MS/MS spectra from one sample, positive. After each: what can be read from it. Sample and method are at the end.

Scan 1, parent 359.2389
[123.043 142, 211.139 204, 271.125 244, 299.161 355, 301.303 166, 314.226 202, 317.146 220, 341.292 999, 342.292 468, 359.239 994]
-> Formula: undetermined. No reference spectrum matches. Retention time: 5048 s.

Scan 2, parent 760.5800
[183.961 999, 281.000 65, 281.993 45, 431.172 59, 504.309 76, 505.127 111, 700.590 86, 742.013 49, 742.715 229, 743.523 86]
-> Composition C42H83NO8P+; not identified further. A better scan would help confirm this. Much of the strong signal is not assigned to this ion. Retention time: 5049 s.

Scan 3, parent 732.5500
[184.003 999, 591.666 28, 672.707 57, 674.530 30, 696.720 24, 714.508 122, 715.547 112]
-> Best ion formula, uncertain: C40H79NO8P+. Retention time: 5055 s.

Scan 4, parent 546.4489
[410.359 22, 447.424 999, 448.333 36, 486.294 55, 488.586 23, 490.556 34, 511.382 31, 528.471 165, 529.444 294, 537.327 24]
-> Best ion formula, uncertain: C34H60NO4+. A better scan would help confirm this. Retention time: 5060 s.

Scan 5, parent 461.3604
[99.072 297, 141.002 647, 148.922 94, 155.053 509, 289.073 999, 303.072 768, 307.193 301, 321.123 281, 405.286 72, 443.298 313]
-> Composition C29H49O4+; not identified further. A better scan would help confirm this. Much of the strong signal is not assigned to this ion. Retention time: 5061 s.

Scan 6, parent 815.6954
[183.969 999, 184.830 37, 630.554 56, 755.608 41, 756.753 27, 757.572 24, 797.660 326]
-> Composition C47H96N2O6P+; not identified further. A better scan would help confirm this. Much of the strong signal is not assigned to this ion. Retention time: 5062 s.

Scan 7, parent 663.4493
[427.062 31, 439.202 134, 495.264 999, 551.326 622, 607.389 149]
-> [M+H]+ of C42H63O4P, probably Tris(2,4-di-tert-butylphenyl)phosphate, CC(C)(C)c1ccc(OP(=O)(Oc2ccc(C(C)(C)C)cc2C(C)(C)C)Oc2ccc(C(C)(C)C)cc2C(C)(C)C)c(C(C)(C)C)c1. (p = 0.80). Retention time: 5065 s.
Possible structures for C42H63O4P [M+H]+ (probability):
- Tris(2,4-di-tert-butylphenyl)phosphate, CC(C)(C)c1ccc(OP(=O)(Oc2ccc(C(C)(C)C)cc2C(C)(C)C)Oc2ccc(C(C)(C)C)cc2C(C)(C)C)c(C(C)(C)C)c1 80%
- tris(3,5-ditert-butylphenyl) phosphate, CC(C)(C)c1cc(OP(=O)(Oc2cc(C(C)(C)C)cc(C(C)(C)C)c2)Oc2cc(C(C)(C)C)cc(C(C)(C)C)c2)cc(C(C)(C)C)c1 4%
- other 16%
Peak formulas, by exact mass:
- m/z 439.202 C26H32O4P+
- m/z 495.264 C30H40O4P+
- m/z 551.326 C34H48O4P+
- m/z 607.389 C38H56O4P+

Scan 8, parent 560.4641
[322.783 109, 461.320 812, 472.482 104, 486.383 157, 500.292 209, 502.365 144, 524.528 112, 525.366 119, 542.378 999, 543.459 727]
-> Composition C35H62NO4+; not identified further. A better scan would help confirm this. Much of the strong signal is not assigned to this ion. Retention time: 5070 s.

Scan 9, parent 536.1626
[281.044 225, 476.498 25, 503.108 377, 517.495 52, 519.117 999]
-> Reads as siloxane background ion. A better scan would help confirm this. (p = 0.93). Retention time: 5073 s.

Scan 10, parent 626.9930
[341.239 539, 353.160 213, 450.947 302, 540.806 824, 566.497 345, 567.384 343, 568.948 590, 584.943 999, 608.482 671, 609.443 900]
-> Reads as inorganic or metal-containing ion. A better scan would help confirm this. (p = 0.78). Retention time: 5075 s.

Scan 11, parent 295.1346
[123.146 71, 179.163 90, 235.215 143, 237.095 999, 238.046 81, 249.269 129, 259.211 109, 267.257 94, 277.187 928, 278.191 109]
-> Reads as siloxane background ion. A better scan would help confirm this. (p = 0.93). Retention time: 5085 s.

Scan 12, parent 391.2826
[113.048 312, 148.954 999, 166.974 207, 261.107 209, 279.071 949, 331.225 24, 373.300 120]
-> Best ion formula, uncertain: C24H39O4+. A better scan would help confirm this. Much of the strong signal is not assigned to this ion. Retention time: 5088 s.

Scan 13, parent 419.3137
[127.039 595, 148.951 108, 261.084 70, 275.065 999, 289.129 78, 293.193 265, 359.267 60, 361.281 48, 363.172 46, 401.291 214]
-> Best ion formula, uncertain: C26H43O4+. A better scan would help confirm this. Much of the strong signal is not assigned to this ion. Retention time: 5092 s.

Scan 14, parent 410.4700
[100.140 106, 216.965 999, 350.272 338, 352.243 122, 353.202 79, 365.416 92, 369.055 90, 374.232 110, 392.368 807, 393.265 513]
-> Best ion formula, uncertain: C28H60N+. Retention time: 5099 s.

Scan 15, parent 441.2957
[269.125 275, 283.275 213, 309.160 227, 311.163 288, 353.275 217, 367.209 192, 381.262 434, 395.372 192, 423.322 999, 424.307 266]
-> Best ion formula, uncertain: C26H42NaO4+. This ion alone may not settle the call. Much of the strong signal is not assigned to this ion. Retention time: 5100 s.

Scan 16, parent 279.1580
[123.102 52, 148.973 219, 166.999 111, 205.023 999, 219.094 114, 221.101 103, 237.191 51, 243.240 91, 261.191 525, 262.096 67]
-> Composition C16H23O4+; not identified further. A better scan would help confirm this. Much of the strong signal is not assigned to this ion. Retention time: 5101 s.

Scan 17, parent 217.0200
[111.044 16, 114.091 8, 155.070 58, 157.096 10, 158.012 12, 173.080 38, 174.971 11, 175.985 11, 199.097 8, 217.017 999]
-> Formula: undetermined. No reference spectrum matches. Retention time: 5106 s.

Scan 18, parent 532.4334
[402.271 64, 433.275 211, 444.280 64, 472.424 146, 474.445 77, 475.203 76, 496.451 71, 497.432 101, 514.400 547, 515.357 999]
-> Best ion formula, uncertain: C33H58NO4+. A better scan would help confirm this. Retention time: 5111 s.

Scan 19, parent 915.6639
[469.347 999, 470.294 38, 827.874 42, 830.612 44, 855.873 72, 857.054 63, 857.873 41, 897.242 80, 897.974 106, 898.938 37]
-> Best ion formula, uncertain: C56H92NaO8+. (p = 0.52). Retention time: 5120 s.
Peak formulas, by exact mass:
- m/z 469.347 C25H50NaO6+

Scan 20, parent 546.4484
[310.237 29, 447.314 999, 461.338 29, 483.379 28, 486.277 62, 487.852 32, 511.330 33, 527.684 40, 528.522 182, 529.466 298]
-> Best ion formula, uncertain: C34H60NO4+. A better scan would help confirm this. Much of the strong signal is not assigned to this ion. Retention time: 5122 s.

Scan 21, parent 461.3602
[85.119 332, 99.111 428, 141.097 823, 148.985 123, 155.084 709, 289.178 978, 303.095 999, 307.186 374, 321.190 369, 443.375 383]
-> Composition C29H49O4+; not identified further. A better scan would help confirm this. Much of the strong signal is not assigned to this ion. Retention time: 5123 s.

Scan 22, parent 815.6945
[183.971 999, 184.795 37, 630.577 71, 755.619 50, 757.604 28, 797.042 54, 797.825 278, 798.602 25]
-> Composition C47H96N2O6P+; not identified further. A better scan would help confirm this. Much of the strong signal is not assigned to this ion. Retention time: 5124 s.

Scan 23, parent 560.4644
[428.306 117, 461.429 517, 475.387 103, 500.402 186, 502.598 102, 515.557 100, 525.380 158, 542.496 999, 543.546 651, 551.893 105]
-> Best ion formula, uncertain: C35H62NO4+. A better scan would help confirm this. Much of the strong signal is not assigned to this ion. Retention time: 5132 s.

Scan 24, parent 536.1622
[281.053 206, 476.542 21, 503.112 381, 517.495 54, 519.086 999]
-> Reads as siloxane background ion. A better scan would help confirm this. (p = 0.93). Retention time: 5135 s.

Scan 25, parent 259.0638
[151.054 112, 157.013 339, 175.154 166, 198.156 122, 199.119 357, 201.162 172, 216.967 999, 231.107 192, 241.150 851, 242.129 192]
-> Small ions: 157.013 C6H5O5+, 151.054 C12H7+. Formula: undetermined. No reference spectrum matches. Retention time: 5144 s.

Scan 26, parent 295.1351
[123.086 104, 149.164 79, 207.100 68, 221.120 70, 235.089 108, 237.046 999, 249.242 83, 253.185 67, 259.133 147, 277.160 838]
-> Reads as siloxane background ion. A better scan would help confirm this. (p = 0.93). Retention time: 5146 s.

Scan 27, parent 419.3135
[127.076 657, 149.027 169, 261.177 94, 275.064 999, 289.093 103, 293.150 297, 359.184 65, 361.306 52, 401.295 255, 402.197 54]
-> Best ion formula, uncertain: C26H43O4+. Much of the strong signal is not assigned to this ion. Retention time: 5154 s.

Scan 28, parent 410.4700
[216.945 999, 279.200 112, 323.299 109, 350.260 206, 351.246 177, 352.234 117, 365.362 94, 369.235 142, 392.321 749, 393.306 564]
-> Best ion formula, uncertain: C28H60N+. Much of the strong signal is not assigned to this ion. Retention time: 5161 s.

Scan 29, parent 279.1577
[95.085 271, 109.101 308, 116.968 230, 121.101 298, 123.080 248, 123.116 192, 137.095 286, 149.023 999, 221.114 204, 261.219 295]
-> Likely formula C16H22O4 ([M+H]+, ion C16H23O4+). (p = 0.84). Retention time: 5161 s.
Possible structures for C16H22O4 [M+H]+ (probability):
- Dibutyl phthalate, CCCCOC(=O)c1ccccc1C(=O)OCCCC 20%
- Diisobutyl phthalate, CC(C)COC(=O)c1ccccc1C(=O)OCC(C)C 4%
- MEHP, CCCCC(CC)COC(=O)c1ccccc1C(=O)O 4%
- other 72%
Peak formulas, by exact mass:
- m/z 95.085 C7H11+
- m/z 109.101 C8H13+
- m/z 121.101 C9H13+
- m/z 123.080 C8H11O+
- m/z 123.116 C9H15+
- m/z 137.095 C9H13O+
- m/z 149.023 C8H5O3+

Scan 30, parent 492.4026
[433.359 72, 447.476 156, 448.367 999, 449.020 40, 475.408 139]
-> Best ion formula, uncertain: C30H54NO4+. A better scan would help confirm this. Much of the strong signal is not assigned to this ion. Retention time: 5167 s.

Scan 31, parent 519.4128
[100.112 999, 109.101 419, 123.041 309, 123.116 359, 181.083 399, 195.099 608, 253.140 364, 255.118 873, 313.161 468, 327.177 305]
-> Small ions: 123.116 C9H15+, 109.101 C8H13+, 100.112 C6H14N+. Formula: undetermined. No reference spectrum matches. Retention time: 5167 s.

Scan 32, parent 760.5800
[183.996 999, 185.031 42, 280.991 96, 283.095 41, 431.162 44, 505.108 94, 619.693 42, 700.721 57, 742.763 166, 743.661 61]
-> Composition C42H83NO8P+; not identified further. A better scan would help confirm this. Retention time: 5172 s.

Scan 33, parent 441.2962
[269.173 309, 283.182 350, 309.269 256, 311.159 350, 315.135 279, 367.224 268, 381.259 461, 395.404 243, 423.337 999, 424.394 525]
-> Best ion formula, uncertain: C26H42NaO4+. A better scan would help confirm this. Retention time: 5173 s.

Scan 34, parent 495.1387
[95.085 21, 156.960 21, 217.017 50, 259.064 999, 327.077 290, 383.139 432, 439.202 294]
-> Candidate ion formulas, none certain: C20H28N2NaO9S+ (score 0.24, explains 84%). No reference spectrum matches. Retention time: 5179 s.

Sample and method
Species: Mus musculus
Mass spectrometer: LTQ Orbitrap Velos
Run details: material: lung; method: lipidomics LC-MS/MS positive mode, LTQ Orbitrap Velos; time: 4 days
Study: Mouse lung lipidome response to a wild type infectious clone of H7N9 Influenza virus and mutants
Keywords: omics, lipidomics, H7N9
